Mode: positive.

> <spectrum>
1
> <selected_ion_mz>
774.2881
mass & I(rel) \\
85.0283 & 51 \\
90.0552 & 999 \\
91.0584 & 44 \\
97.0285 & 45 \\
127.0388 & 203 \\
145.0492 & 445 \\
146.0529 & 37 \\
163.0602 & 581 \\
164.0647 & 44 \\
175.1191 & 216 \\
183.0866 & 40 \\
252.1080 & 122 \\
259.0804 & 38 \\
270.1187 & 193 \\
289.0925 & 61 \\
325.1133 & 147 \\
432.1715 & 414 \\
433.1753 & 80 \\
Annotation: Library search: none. No formula scored well. Fragments with one fitting formula: 163.0602 C6H11O5+, 127.0388 C6H7O3+, 90.0552 C3H8NO2+, 85.0283 C4H5O2+. Often a marker: 163.0602 (hexose oxonium); isomers are possible. Observed at 16 s.

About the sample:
Source given for the study: food metagenome
MS platform: maXis
Study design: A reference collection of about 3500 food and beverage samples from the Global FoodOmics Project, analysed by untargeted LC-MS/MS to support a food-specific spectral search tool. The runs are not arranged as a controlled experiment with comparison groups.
Extract: ethanol
Material: food and beverage
Method: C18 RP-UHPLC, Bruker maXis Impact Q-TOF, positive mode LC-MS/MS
Project: Global Foodomics dataset 3500
MassIVE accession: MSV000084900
